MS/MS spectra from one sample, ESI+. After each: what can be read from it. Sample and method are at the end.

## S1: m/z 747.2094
#1 85.028=1
#2 95.049=3
#3 110.060=5 C6H8NO+
#4 122.060=3
#5 123.044=4
#6 138.055=5 C7H8NO2+
#7 151.026=1
#8 166.050=90 C8H8NO3+
#9 167.053=8
#10 194.045=100 C9H8NO4+
#11 195.048=11
#12 212.055=31 C9H10NO5+
#13 213.059=4
-> Best ion formula, uncertain: C30H39N2O20+. Eluted at 2.0 min.
Chance of each structure for C15H19NO10 [2M+H]+: DIMBOA + O-Hex, COc1ccc2c(c1)OC(OC1OC(CO)C(O)C(O)C1O)C(=O)N2O 30% | not listed 70%

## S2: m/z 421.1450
#1 85.028=2
#2 123.044=2
#3 125.060=2
#4 136.039=1
#5 137.047=7
#6 152.071=1
#7 153.042=1
#8 153.054=7 C8H9O3+
#9 164.034=2
#10 165.042=1
#11 166.013=2
#12 168.065=2
#13 179.058=3
#14 181.037=15 C8H7NO4+•
#15 182.040=2
#16 196.060=69 C9H10NO4+
#17 197.064=8
#18 224.055=100 C10H10NO5+
#19 225.059=15
#20 226.061=1
#21 242.066=15 C10H12NO6+
#22 243.069=2
-> [M+NH4]+ of C16H21NO11; probably COc1ccc2c(c1OC)OC(OC1OC(CO)C(O)C(O)C1O)C(=O)N2O or a near isomer. Eluted at 2.0 min.
Chance of each structure for C16H21NO11 [M+NH4]+: COc1ccc2c(c1OC)OC(OC1OC(CO)C(O)C(O)C1O)C(=O)N2O 72% | not listed 28%

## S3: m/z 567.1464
#1 85.028=5 C4H5O2+
#2 95.049=2
#3 97.029=1
#4 110.060=6 C6H8NO+
#5 123.044=1
#6 127.039=2
#7 137.047=3
#8 138.056=1
#9 145.050=3
#10 149.047=2
#11 151.026=1
#12 153.055=3
#13 166.050=3
#14 168.066=1
#15 178.050=1
#16 179.058=1
#17 181.037=7
#18 182.040=1
#19 194.045=100 C9H8NO4+
#20 195.048=12
#21 196.061=28 C9H10NO4+
#22 197.064=5
#23 224.055=45 C10H10NO5+
#24 225.059=10
#25 226.060=1
#26 242.066=6 C10H12NO6+
#27 243.069=1
#28 447.346=1
-> Best ion formula, uncertain: C24H27N2O14+. Eluted at 2.0 min.

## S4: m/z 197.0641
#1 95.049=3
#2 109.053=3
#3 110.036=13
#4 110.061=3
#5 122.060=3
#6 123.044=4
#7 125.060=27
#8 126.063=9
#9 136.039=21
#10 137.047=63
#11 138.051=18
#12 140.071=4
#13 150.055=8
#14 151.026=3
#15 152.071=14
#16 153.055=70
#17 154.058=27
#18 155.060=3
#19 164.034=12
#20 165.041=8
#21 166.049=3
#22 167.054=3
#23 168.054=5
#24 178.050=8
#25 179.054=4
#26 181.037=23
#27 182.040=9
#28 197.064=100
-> Ion C9H10NO4+, likely [M+H]+ of C9H9NO4; structure open. The selected precursor is its M+1 isotope peak. Eluted at 2.0 min.

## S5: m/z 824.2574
#1 137.047=3
#2 153.054=4 C8H9O3+
#3 164.034=1
#4 168.066=2
#5 179.057=1
#6 181.037=11 C8H7NO4+•
#7 196.060=60 C9H10NO4+
#8 197.064=6
#9 224.055=100 C10H10NO5+
#10 225.059=13
#11 242.066=51 C10H12NO6+
#12 243.069=6
#13 447.346=1
-> Best ion formula, uncertain: C32H46N3O22+. Another ion of the same compound would help confirm this. Eluted at 2.0 min.

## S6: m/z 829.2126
#1 96.018=1
#2 97.026=1
#3 128.044=1
#4 141.053=1
#5 157.048=1
#6 166.050=1
#7 169.048=2
#8 185.042=64 C6H10NaO5+
#9 186.046=5
#10 190.048=2
#11 191.055=14 C7H11O6+
#12 192.059=1
#13 196.060=1
#14 202.047=1
#15 203.053=15 C6H12NaO6+
#16 204.055=1
#17 217.035=1
#18 218.043=3
#19 231.048=37 C7H12NaO7+
#20 232.051=4
#21 246.037=3
#22 266.982=1
#23 409.098=3
#24 426.101=100
#25 427.104=21
#26 427.989=1
#27 428.107=3
-> Best ion formula, uncertain: C32H42N2NaO22+. Eluted at 2.0 min.

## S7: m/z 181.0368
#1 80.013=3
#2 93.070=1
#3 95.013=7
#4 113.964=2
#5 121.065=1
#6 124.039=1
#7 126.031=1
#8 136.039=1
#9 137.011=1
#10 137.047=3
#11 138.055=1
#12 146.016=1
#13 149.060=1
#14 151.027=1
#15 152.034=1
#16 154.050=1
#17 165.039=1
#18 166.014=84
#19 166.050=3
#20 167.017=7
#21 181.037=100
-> Reads as calcium adduct ion (CaC2H11N3O4+). Eluted at 2.0 min.

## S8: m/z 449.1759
#1 86.097=3
#2 110.061=3
#3 122.061=1
#4 123.044=1
#5 128.108=3
#6 137.047=6
#7 138.055=8 C7H8NO2+
#8 152.072=1
#9 153.055=7 C8H9O3+
#10 164.036=2
#11 166.050=22 C8H8NO3+
#12 168.068=2
#13 179.059=1
#14 181.037=13 C8H7NO4+•
#15 183.103=1
#16 194.048=4
#17 196.060=64 C9H10NO4+
#18 197.064=11
#19 224.025=3
#20 224.056=100 C10H10NO5+
#21 225.059=21
#22 226.065=3
#23 227.178=2
#24 242.066=23 C10H12NO6+
#25 243.070=4
#26 287.056=5 C15H11O6+
#27 287.147=4 C9H23N2O8+
#28 447.352=3
-> Ion C18H29N2O11+, likely [M+NH4]+ of C18H25NO11; structure open. Eluted at 2.0 min.

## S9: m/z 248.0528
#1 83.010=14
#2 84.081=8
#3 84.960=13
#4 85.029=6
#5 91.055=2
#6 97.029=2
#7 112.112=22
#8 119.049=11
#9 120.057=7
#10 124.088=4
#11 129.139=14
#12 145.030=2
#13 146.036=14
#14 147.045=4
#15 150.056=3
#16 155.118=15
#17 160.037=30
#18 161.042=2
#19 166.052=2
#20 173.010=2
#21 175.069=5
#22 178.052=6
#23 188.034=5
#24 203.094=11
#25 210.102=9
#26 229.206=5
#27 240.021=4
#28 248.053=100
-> The ion is C10H11NNaO5+. Another ion of the same compound would help confirm this. Eluted at 2.1 min.

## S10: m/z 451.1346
#1 95.049=2
#2 110.060=15 C6H8NO+
#3 111.063=1
#4 122.060=5 C7H8NO+
#5 123.044=3
#6 138.055=55 C7H8NO2+
#7 139.058=5
#8 151.027=1
#9 153.055=2
#10 166.050=100 C8H8NO3+
#11 167.053=10
#12 194.045=8 C9H8NO4+
#13 226.071=3
#14 288.150=2
#15 447.347=2
-> Best ion formula, uncertain: C20H23N2O10+. Eluted at 2.1 min.
Chance of each structure for C10H11NO5 [2M+H]+: HDMBOA, COc1ccc2c(c1)OC(O)C(=O)N2OC 30% | 4-hydroxy-2,7-dimethoxy-1,4-benzoxazin-3-one, COc1ccc2c(c1)OC(OC)C(=O)N2O 14% | not listed 56%

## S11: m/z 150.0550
#1 87.005=1
#2 95.037=1 C5H5NO+•
#3 95.049=9 C6H7O+ (C2HNO lost)
#4 96.053=1
#5 99.003=2
#6 100.024=2
#7 105.003=1
#8 106.029=1 C6H4NO+ (C2H4O lost)
#9 107.037=2 C6H5NO+•
#10 115.017=1
#11 116.014=1
#12 116.024=1
#13 118.036=1
#14 119.041=1
#15 122.019=6
#16 122.060=3 C7H8NO+ (CO lost)
#17 123.044=2 C7H7O2+ (HCN lost)
#18 123.082=1
#19 127.030=1
#20 128.019=3
#21 129.015=1
#22 132.004=1
#23 134.025=1
#24 135.031=5 C7H5NO2+•
#25 138.019=1
#26 139.039=1
#27 141.055=4
#28 150.055=100 C8H8NO2+ precursor
-> Ion C8H8NO2+, likely [M+H]+ of C8H7NO2; structure open. Eluted at 2.1 min.

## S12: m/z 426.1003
#1 84.960=23
#2 85.028=5 C4H5O2+
#3 115.075=7 C6H11O2+
#4 166.050=7 C8H8NO3+
#5 169.047=6 C6H10NaO4+
#6 185.042=100 C6H10NaO5+
#7 186.048=9
#8 191.055=26 C7H11O6+
#9 196.045=8 C5H10NO7+
#10 203.052=25 C6H12NaO6+
#11 224.026=11
#12 228.019=7
#13 231.048=39 C7H12NaO7+
#14 232.051=6
#15 240.018=24
#16 242.036=8
#17 242.055=11 C12H11NaO4+•
#18 251.009=10
#19 252.019=6
#20 252.039=11
#21 258.028=18
#22 262.006=10
#23 265.104=39 C12H18NaO5+
#24 268.013=7
#25 269.020=9
#26 270.032=12
#27 280.017=19
#28 426.099=25 C16H21NNaO11+ precursor
-> Ion C16H21NNaO11+, likely [M+Na]+ of C16H21NO11; structure open. Class: Organooxygen compounds. This scan alone may not settle the call. Eluted at 2.1 min.
Chance of each structure for C16H21NO11 [M+Na]+: COc1ccc2c(c1OC)OC(OC1OC(CO)C(O)C(O)C1O)C(=O)N2O 38% | COc1ccc2c(c1)OC(O)(C1(O)C(O)OC(CO)C(O)C1O)C(=O)N2OC 4% | COc1cc2c(cc1OC)N(O)C(=O)C(OC1OC(CO)C(O)C(O)C1O)O2 (in silico) 3% | COc1c(CO)ccc2c1OC(OC1OC(CO)C(O)C(O)C1O)C(=O)N2O 3% | not listed 52%

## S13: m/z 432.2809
#1 84.960=62
#2 89.060=75 C4H9O2+
#3 95.049=18 C6H7O+
#4 102.971=13
#5 110.060=18
#6 122.060=15
#7 123.045=10
#8 133.086=60 C6H13O3+
#9 138.055=17
#10 150.055=13 C8H8NO2+
#11 165.044=15
#12 166.050=100 C8H8NO3+
#13 177.112=18 C8H17O4+
#14 178.052=18
#15 194.047=16
#16 217.032=11
#17 222.024=10
#18 223.031=13
#19 224.023=14
#20 231.029=14
#21 240.018=31
#22 242.034=13
#23 258.028=25
#24 268.013=32
#25 270.029=11
#26 271.151=13
#27 286.023=16
#28 415.253=15 C18H39O10+ (NH3 lost)
-> Best ion formula, uncertain: C18H42NO10+. This scan alone may not settle the call. Eluted at 2.1 min.

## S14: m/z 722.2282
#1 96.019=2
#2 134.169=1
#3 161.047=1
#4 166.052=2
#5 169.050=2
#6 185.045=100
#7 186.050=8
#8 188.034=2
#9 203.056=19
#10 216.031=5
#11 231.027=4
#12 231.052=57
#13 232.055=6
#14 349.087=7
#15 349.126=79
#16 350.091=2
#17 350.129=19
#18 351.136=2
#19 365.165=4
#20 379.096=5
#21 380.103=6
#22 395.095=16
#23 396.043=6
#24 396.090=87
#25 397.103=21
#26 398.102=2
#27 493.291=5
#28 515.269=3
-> Ranked ion formulas (unconfirmed): C32H45NNaO12S2+ (100% of fragment height). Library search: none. Eluted at 2.1 min.

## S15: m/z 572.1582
#1 83.010=8 C2H4NaO2+
#2 84.018=8
#3 95.010=17 C3H4NaO2+
#4 112.013=13
#5 113.021=31 C3H6NaO3+
#6 126.029=9
#7 141.052=30 C5H10NaO3+
#8 156.039=7
#9 157.047=19 C5H10NaO4+
#10 169.047=36 C6H10NaO4+
#11 185.042=44 C6H10NaO5+
#12 201.037=75 C6H10NaO6+
#13 202.044=28
#14 203.052=29 C6H12NaO6+
#15 245.063=28 C8H14NaO7+
#16 257.063=7 C9H14NaO7+
#17 259.078=30 C9H16NaO7+
#18 287.073=26 C10H16NaO8+
#19 303.104=16 C11H20NaO8+
#20 319.099=15 C11H20NaO9+
#21 331.099=36 C12H20NaO9+
#22 347.095=100 C12H20NaO10+
#23 348.100=25
#24 349.130=11 C18H21O7+
#25 365.105=18 C12H22NaO11+
#26 393.100=28 C13H22NaO12+
#27 541.140=85 C21H28NNaO14+•
#28 542.143=29
-> Best ion formula, uncertain: C22H31NNaO15+. Eluted at 2.1 min.

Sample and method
Organism: Zea mays with Bacillus subtilis
MS platform: Q-Exactive
Study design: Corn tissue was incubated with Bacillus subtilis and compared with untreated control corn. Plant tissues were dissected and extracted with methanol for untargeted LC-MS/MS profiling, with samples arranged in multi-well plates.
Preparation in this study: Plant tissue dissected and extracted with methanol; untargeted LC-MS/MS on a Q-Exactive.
Treatment: Bacillus subtilis inoculation
Material: corn plant tissue
Extract: methanol
Data set: Corn-Bacillus Interaction V
